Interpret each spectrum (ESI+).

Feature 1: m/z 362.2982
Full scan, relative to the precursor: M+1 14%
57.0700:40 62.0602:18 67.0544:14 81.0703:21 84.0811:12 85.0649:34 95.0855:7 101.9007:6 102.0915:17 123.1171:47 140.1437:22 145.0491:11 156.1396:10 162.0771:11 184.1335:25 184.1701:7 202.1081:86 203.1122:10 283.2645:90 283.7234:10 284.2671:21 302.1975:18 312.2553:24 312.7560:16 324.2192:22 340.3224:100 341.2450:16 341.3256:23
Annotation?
Reads as multiply charged ion. This ion alone may not settle the call. (p = 0.90). tR 5.6 min. Energy setting: 30.

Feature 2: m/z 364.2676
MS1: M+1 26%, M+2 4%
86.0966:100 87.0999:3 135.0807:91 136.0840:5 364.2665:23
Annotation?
Formula candidates: C22H38NOS+, score 0.53. If right, neutral C22H37NOS, [M+H]+. Under C22H38NOS+: fragments: 135.0807 C9H11O+, 86.0966 C5H12N+. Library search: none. tR 5.6 min. Energy setting: 30.

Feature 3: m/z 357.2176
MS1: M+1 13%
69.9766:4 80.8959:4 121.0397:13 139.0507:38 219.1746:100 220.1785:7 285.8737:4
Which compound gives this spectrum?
Formula candidates: C21H29N2O3+, score 0.89. Under C21H29N2O3+: main product ions: 219.1746 C15H23O+, 139.0507 C6H7N2O2+, 121.0397 C6H5N2O+. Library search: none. tR 5.7 min. Energy setting: 30.

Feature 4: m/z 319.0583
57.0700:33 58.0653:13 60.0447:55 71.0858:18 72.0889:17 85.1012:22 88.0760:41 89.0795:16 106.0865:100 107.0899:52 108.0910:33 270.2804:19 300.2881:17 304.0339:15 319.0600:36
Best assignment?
Ion formula probably C17H12NaO5+. This ion alone may not settle the call. The spectrum may be mixed. tR 5.6 min. Energy setting: 30.

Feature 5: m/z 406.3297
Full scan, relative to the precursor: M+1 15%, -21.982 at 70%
172.9903:32 305.9838:30 360.3240:100[C22H43NNaO+ (loss of CH2O2)] 406.3322:51[C23H45NNaO3+ precursor]
Annotation?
Ion formula probably C23H45NNaO3+. (p = 0.64). tR 5.6 min. Energy setting: 30.
Structure candidates for C23H45NO3 [M+Na]+, most likely first: 14% Serinolamide A, CCCCCCCCCCCCCC=CCCC(=O)N(C)C(CO)COC; 86% other

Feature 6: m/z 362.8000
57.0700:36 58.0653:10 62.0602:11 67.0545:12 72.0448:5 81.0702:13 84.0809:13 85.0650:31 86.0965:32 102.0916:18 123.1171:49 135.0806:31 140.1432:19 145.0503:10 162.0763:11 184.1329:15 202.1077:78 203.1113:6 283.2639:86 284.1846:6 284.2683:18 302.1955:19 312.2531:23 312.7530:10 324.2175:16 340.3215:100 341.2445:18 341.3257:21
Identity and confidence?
Low-mass fragments fit 162.0763 C6H12NO4+, 140.1432 C9H18N+, 135.0806 C9H11O+, 123.1171 C9H15+, 102.0916 C5H12NO+, 86.0965 C5H12N+, 85.0650 C5H9O+, 84.0809 C5H10N+, 81.0702 C6H9+, 72.0448 C3H6NO+, 67.0545 C5H7+, 62.0602 C2H8NO+, 58.0653 C3H8N+, 57.0700 C4H9+. Formula: undetermined. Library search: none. The spectrum may be mixed. tR 5.6 min. Energy setting: 30.

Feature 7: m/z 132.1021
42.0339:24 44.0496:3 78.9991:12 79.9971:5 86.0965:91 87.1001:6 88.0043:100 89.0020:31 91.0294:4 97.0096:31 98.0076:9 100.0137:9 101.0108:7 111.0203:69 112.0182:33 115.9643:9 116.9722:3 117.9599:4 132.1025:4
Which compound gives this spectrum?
Composition C6H14NO2+; not identified further. Some main peaks are unassigned, so the spectrum may be mixed. The spectrum may be mixed. tR 5.6 min. Energy setting: 30.

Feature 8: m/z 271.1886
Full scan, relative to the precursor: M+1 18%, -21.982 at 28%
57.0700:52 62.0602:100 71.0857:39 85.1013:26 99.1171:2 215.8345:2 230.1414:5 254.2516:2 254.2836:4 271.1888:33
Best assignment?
Low-mass fragments fit 85.1013 C6H13+, 71.0857 C5H11+, 62.0602 C2H8NO+, 57.0700 C4H9+. Formula: undetermined. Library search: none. tR 5.6 min. Energy setting: 30.

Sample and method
Species: Staphylococcus xylosus
Acquired on: Thermo Orbitrap Exploris 120
Method: positive ion mode
Material: sterilized milk culture
Group: psychrophile
Strain: isolate E63
Treatment: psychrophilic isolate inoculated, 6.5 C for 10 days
Sample: chromatography: Reversed phase; ACQUITY UPLC HSS T3 (150 x 2.1mm,1.8um)
Study: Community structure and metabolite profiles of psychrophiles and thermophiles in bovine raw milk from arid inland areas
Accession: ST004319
